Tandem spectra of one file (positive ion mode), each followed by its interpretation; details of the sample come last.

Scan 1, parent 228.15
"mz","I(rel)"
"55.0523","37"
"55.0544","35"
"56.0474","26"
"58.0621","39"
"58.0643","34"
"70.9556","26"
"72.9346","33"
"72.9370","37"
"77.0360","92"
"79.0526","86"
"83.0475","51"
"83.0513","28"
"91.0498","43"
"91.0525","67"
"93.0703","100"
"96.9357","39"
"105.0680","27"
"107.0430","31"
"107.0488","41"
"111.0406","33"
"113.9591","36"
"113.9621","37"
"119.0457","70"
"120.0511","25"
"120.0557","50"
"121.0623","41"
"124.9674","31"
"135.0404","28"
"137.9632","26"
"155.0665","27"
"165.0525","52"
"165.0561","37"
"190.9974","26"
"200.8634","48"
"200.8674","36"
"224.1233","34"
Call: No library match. No confident formula. By mass alone: 120.0557 C6H6N3+, 93.0703 C7H9+, 55.0544 C4H7+. tR 8.7 min.

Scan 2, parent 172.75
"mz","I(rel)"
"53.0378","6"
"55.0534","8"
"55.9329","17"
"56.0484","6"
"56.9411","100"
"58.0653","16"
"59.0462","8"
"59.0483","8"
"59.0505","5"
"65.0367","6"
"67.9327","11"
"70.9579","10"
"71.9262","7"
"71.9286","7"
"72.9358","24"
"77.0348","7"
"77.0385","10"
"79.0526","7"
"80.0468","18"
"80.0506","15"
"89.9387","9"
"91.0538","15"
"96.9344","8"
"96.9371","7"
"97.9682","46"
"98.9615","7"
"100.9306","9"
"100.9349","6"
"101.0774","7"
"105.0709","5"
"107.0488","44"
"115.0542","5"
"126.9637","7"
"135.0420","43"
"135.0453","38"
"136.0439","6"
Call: Likely inorganic or metal-containing ion. A better scan would help confirm this. Estimated probability 0.78. tR 8.7 min.

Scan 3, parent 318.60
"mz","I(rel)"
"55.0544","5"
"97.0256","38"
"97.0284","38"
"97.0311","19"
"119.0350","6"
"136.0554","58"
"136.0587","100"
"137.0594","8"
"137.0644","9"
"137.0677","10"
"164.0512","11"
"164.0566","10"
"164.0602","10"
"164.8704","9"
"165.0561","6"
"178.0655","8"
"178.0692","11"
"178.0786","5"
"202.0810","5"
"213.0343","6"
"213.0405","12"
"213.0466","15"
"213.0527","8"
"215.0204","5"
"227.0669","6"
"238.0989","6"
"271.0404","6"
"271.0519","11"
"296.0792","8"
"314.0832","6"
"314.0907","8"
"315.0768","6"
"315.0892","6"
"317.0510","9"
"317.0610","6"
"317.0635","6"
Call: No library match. No confident formula. By mass alone: 97.0284 C5H5O2+. tR 8.7 min.

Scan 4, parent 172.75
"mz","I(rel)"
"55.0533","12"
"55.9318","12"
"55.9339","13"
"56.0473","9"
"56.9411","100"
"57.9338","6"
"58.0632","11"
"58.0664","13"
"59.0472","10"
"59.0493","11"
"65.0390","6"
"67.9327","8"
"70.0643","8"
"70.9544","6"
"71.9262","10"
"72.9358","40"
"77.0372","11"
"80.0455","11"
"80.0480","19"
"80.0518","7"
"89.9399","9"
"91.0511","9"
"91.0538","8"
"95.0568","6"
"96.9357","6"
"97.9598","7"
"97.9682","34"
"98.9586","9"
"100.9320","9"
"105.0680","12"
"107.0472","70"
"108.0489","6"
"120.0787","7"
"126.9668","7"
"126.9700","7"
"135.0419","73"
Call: Likely inorganic or metal-containing ion. Estimated probability 0.80. tR 8.7 min.

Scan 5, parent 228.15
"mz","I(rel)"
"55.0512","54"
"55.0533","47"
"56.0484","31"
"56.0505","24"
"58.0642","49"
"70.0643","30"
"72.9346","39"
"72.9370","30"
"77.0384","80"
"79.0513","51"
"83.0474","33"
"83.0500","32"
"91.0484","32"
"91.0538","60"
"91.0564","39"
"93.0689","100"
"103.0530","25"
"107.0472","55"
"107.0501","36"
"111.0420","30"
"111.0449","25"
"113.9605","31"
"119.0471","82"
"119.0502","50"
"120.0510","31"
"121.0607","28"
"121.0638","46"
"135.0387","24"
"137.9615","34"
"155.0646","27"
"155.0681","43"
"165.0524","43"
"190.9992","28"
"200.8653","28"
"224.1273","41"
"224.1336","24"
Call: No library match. No confident formula. By mass alone: 77.0384 C6H5+. tR 8.7 min.

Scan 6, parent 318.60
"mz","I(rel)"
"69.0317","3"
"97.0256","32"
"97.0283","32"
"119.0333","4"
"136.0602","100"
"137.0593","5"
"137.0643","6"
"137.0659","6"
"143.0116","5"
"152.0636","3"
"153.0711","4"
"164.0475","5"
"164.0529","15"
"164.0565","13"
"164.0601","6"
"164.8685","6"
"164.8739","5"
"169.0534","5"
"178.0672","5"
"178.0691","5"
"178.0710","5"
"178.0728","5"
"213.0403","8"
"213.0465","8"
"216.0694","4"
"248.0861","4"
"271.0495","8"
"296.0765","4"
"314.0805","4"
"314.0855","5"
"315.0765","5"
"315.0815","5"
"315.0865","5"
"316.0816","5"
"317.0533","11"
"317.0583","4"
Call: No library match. No confident formula. By mass alone: 97.0283 C5H5O2+. tR 8.7 min.

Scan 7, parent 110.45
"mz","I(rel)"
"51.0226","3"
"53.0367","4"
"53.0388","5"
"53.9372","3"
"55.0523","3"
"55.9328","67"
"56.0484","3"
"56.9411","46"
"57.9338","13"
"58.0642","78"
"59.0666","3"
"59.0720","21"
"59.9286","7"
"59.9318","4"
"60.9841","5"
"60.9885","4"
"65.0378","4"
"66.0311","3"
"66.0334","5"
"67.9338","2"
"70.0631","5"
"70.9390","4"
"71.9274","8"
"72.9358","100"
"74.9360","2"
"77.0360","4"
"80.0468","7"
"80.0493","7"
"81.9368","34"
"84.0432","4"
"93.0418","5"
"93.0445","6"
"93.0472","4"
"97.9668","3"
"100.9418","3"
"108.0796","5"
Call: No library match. No confident formula. tR 8.7 min.

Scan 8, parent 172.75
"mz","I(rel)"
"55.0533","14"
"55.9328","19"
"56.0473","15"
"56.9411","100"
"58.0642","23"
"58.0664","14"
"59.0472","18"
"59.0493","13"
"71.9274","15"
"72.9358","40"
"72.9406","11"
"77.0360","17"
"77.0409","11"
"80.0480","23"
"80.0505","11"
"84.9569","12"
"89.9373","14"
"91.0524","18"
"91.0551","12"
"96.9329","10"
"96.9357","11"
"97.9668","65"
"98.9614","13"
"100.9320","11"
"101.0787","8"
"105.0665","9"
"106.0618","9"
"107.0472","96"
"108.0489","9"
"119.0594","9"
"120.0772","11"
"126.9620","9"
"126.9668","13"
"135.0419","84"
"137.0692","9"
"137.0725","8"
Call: Likely inorganic or metal-containing ion. A better scan would help confirm this. Estimated probability 0.78. tR 8.7 min.

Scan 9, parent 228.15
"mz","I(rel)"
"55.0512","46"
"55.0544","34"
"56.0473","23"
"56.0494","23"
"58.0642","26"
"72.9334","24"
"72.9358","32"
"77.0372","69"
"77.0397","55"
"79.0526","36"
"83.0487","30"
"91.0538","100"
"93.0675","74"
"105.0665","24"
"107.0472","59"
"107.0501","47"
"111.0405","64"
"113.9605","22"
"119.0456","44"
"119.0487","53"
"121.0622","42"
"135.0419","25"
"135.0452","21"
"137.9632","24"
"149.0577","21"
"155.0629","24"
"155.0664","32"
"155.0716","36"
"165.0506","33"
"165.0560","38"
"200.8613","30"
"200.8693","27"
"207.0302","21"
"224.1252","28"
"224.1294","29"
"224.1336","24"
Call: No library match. No confident formula. By mass alone: 56.0494 C3H6N+, 55.0544 C4H7+. tR 8.7 min.

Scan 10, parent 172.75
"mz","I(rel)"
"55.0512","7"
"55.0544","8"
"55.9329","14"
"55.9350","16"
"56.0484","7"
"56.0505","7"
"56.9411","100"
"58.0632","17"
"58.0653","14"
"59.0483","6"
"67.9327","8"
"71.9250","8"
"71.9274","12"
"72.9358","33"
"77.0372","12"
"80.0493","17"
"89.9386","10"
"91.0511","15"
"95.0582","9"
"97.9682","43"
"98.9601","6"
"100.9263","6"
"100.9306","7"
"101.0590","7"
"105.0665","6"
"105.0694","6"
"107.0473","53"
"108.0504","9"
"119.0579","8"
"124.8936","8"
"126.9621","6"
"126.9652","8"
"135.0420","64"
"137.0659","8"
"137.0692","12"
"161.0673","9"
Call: Likely inorganic or metal-containing ion. A better scan would help confirm this. Estimated probability 0.78. tR 8.8 min.

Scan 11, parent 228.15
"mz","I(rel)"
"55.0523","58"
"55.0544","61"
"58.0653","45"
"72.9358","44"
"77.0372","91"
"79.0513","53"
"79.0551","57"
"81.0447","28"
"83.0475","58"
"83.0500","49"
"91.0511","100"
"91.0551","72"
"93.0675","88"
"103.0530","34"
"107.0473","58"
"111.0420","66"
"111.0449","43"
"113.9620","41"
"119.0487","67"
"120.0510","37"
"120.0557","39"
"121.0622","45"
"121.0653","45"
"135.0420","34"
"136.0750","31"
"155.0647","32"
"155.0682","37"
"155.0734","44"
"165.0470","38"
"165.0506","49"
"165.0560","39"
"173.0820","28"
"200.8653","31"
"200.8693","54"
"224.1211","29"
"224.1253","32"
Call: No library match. No confident formula. By mass alone: 120.0557 C6H6N3+, 81.0447 C4H5N2+, 58.0653 C3H8N+, 55.0544 C4H7+. tR 8.8 min.

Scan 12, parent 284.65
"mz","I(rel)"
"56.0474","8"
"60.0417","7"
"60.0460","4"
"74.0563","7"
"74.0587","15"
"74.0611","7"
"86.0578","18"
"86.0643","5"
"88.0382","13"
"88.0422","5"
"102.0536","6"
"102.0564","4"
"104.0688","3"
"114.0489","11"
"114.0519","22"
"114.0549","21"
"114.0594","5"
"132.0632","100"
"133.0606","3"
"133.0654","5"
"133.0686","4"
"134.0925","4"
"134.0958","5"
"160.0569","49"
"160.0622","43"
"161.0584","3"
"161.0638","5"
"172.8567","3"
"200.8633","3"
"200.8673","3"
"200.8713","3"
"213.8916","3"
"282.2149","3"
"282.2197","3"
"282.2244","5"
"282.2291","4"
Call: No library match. No confident formula. tR 8.8 min.

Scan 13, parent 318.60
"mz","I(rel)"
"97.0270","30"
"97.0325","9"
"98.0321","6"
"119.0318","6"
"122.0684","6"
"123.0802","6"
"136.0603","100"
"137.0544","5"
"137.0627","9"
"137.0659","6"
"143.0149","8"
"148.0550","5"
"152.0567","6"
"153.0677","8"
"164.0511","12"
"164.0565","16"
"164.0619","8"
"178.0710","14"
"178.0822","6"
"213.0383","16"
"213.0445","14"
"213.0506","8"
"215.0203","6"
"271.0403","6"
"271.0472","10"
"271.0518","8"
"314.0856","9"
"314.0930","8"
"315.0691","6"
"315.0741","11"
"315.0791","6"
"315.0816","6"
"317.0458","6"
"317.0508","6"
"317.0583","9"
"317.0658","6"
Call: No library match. No confident formula. tR 8.8 min.

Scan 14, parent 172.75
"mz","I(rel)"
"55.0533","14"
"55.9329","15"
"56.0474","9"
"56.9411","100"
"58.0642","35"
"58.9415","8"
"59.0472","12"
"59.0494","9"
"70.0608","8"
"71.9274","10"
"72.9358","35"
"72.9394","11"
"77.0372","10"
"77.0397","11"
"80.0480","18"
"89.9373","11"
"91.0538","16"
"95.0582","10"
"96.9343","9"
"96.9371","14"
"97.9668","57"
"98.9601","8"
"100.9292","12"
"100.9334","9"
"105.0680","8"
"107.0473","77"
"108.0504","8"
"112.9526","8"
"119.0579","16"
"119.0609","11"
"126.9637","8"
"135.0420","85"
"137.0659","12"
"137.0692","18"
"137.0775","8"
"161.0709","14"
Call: Likely inorganic or metal-containing ion. A better scan would help confirm this. Estimated probability 0.78. tR 8.8 min.

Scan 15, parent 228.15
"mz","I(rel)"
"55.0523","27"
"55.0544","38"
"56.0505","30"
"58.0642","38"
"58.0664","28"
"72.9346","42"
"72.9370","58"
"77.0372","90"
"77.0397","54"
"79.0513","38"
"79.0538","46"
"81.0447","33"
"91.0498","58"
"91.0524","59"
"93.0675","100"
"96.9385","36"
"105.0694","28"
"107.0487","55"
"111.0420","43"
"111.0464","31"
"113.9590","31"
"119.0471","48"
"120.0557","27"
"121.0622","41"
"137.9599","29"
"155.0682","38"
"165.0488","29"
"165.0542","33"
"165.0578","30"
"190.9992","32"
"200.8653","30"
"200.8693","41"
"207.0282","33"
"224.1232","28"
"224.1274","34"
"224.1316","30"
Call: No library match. No confident formula. By mass alone: 120.0557 C6H6N3+, 81.0447 C4H5N2+, 79.0538 C6H7+, 55.0544 C4H7+. tR 8.8 min.

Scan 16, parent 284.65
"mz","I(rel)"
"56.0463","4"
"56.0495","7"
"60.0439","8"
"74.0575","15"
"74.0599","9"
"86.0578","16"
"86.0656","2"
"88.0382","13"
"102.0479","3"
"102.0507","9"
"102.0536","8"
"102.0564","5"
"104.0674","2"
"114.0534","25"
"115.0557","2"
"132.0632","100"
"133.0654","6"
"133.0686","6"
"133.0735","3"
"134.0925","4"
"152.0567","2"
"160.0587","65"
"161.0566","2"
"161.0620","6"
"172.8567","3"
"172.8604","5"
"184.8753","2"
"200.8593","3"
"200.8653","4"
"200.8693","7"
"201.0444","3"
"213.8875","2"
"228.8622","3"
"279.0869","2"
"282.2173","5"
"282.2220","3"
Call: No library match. No confident formula. By mass alone: 74.0599 C3H8NO+, 56.0495 C3H6N+. tR 8.8 min.

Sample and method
Species named by the depositors: Water
Material: river water passive sampler extract
Method: in-house method, reversed-phase LC-HRMS
Accession: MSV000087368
